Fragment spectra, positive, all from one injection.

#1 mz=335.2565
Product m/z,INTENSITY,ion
60.0921,22.7,
81.0698,35.9,C6H9+
90.0467,30.5,C7H6+•
92.0786,39.7,
151.1108,30.4,C10H15O+ loss of C11H20O2
281.2263,81.1,C21H29+ loss of 3 H2O
299.2362,100.0,C21H31O+ loss of 2 H2O
317.1731,66.4,
317.2092,93.7,
What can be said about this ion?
Tentative composition C21H35O3+. This scan alone may not settle the call. RT 779 s.
Possible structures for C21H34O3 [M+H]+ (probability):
  CC(=O)C1CCC2C3CC(O)C4CC(O)CCC4(C)C3CCC12C: 0.16
  5alpha-pregnan-3alpha,11beta-diol-20-one, CC(=O)C1CCC2C3CCC4CC(O)CCC4(C)C3C(O)CC12C: 0.11
  3alpha,12alpha-Dihydroxy-5beta-pregnan-20-one, CC(=O)C1CCC2C3CCC4CC(O)CCC4(C)C3CC(O)C12C: 0.07
  other: 0.66

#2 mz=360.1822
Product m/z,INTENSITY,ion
81.0699,86.2,C6H9+
88.0392,100.0,C3H6NO2+
95.0854,73.9,C7H11+
129.0003,44.5,C5H5O2S+
137.1324,67.2,C10H17+
138.1356,49.4,
155.1426,74.8,C10H19O+
156.1460,67.3,
342.1730,44.9,C17H28NO4S+ loss of H2O
360.1842,53.2,C17H30NO5S+ (precursor)
Identity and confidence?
Tentative composition C17H30NO5S+. This scan alone may not settle the call. RT 781 s.

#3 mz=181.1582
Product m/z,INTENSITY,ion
81.0698,31.4,C6H9+ loss of C6H12O
83.0853,33.9,C6H11+ loss of C6H10O
97.1012,26.4,C7H13+ loss of C5H8O
107.0851,23.3,C8H11+ loss of C4H10O
116.9717,84.1,
121.1010,43.9,C9H13+ loss of C3H8O
124.0507,22.6,
139.9876,48.2,
163.1478,75.6,C12H19+ loss of H2O
181.1586,100.0,C12H21O+ (precursor)
Which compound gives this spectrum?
The ion is C12H21O+. RT 785 s.

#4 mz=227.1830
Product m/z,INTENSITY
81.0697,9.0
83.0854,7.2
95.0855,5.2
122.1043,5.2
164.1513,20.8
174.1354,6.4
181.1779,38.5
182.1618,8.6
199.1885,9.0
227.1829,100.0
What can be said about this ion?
The ion is C13H24NO2+. The selected precursor is its M+1 isotope peak. RT 786 s.

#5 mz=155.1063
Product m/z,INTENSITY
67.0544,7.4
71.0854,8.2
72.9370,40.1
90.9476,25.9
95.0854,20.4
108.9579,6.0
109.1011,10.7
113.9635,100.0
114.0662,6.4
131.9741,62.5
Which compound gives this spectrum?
Ion C9H15O2+, likely [M+H]+ of C9H14O2; structure open. Much of the strong signal is not assigned to this ion. RT 787 s.

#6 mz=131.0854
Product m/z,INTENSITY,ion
85.0478,1.6,
87.0037,2.0,
88.0042,4.2,
91.0541,22.9,C7H7+ loss of C3H4
97.0094,7.8,
103.0540,4.8,C8H7+ loss of C2H4
116.0619,4.7,C9H8+•
125.9611,1.4,
129.0699,5.1,
131.0854,100.0,C10H11+ (precursor)
Which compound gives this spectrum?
The ion is C10H11+. This scan alone may not settle the call. RT 789 s.

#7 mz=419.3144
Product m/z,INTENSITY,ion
57.0701,50.1,C4H9+
71.0855,100.0,C5H11+
85.1011,73.3,C6H13+
149.0231,80.2,C8H5O3+
181.1043,46.5,
184.0740,16.4,
251.1996,21.4,C16H27O2+ loss of C10H16O2
265.1614,24.7,
372.2185,88.7,
401.3038,21.8,C26H41O3+ loss of H2O
What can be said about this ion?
[M+H]+ of C26H42O4; a weak lead is Maxacalcitol, C=C1C(=CC=C2CCCC3(C)C2CCC3C(C)OCCC(C)(C)O)CC(O)CC1O or something close to it. Likely class: Benzene and substituted derivatives. RT 790 s.
Possible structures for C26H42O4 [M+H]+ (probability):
  Maxacalcitol, C=C1C(=CC=C2CCCC3(C)C2CCC3C(C)OCCC(C)(C)O)CC(O)CC1O: 0.39
  Octyl decyl phthalate, CCCCCCCCCCOC(=O)c1ccccc1C(=O)OCCCCCCCC: 0.08
  Diisononyl phthalate, CC(C)CCCCCCOC(=O)c1ccccc1C(=O)OCCCCCCC(C)C: 0.08
  other: 0.45

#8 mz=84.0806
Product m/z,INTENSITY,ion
52.3651,21.6,
52.7368,25.6,
56.0497,100.0,C3H6N+ loss of C2H4
70.4106,26.2,
84.0807,62.7,C5H10N+ (precursor)
Which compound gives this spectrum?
Ion C5H10N+, likely [M+H]+ of C5H9N; structure open. This scan alone may not settle the call. RT 792 s.
Possible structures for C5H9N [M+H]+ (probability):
  2-Methylbutyronitrile, CCC(C)C#N: 0.16
  1-methyl-1-azaspiro[2.2]pentane, CN1CC12CC2: 0.03
  other: 0.81

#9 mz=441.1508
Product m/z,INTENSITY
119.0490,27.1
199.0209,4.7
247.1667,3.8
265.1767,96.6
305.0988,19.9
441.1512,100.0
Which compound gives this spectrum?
Tentative composition C22H26NaO8+. This scan alone may not settle the call. RT 792 s.

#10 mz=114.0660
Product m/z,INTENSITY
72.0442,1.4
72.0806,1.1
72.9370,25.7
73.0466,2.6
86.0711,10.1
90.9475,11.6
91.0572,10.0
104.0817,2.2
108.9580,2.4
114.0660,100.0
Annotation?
Tentative composition C4H8N3O+. This spectrum alone may not be enough to confirm it. RT 793 s.

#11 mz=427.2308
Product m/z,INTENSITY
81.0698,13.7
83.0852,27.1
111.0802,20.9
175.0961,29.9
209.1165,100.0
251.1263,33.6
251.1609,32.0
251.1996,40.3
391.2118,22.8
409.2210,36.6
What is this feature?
Formula candidates: C22H35O8+ 0.89; C21H32N4NaO4+ 0.09. If C22H35O8+: fragments: 409.2210 C22H33O7+, 391.2118 C22H31O6+, 251.1996 C16H27O2+, 209.1165 C12H17O3+, 175.0961 C8H15O4+, 111.0802 C7H11O+, 83.0852 C6H11+, 81.0698 C6H9+. Neutral losses: H2O to 409.2210, C6H8O6 to 251.1996. RT 793 s.

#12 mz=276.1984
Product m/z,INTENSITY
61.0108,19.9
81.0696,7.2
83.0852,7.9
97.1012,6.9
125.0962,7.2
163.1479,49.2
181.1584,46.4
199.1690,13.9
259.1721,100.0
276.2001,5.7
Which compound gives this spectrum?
Formula candidates: C14H30NO2S+ 0.90. If right, neutral C14H29NO2S, [M+H]+. If C14H30NO2S+: main product ions: 259.1721 C14H27O2S+, 199.1690 C12H23O2+, 181.1584 C12H21O+, 163.1479 C12H19+, 125.0962 C8H13O+, 97.1012 C7H13+, 83.0852 C6H11+, 81.0696 C6H9+, 61.0108 C2H5S+. Neutral losses: NH3 to 259.1721. RT 795 s.

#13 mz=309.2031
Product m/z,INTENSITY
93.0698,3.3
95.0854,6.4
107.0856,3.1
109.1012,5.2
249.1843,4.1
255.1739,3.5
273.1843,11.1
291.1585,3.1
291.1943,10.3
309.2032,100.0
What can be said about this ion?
By mass alone: 109.1012 C8H13+, 107.0856 C8H11+, 95.0854 C7H11+, 93.0698 C7H9+. RT 796 s.

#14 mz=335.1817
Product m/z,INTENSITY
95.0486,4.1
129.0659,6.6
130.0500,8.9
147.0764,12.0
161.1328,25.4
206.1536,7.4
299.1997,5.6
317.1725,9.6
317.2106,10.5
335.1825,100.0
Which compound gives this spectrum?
Tentative composition C17H28NaO5+. This spectrum alone may not be enough to confirm it. RT 797 s.

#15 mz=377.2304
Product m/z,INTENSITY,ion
165.0908,4.8,C10H13O2+
166.0944,3.6,
184.0734,3.4,C9H12O4+•
203.1063,2.2,C13H15O2+ loss of C7H19NaO3
219.1357,2.6,C12H20NaO2+ loss of C8H14O3
302.1850,3.5,C17H27NaO3+•
341.2084,3.1,
359.1833,2.5,
359.2192,21.6,C20H32NaO4+ loss of H2O
377.2293,100.0,C20H34NaO5+ (precursor)
Best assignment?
Tentative composition C20H34NaO5+. This scan alone may not settle the call. RT 797 s.
Possible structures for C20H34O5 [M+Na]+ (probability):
  dinoprost, CCCCCC(O)C=CC1C(O)CC(O)C1CC=CCCCC(=O)O: 0.19
  other: 0.81

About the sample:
Species: Homo sapiens
Sample: treatment: smokers; material: urine; method: LC-MS/MS positive, data-dependent MS2 setting IE2
Data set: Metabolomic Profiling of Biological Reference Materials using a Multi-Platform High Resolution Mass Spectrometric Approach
Tags: Metabolomics, Biofluid
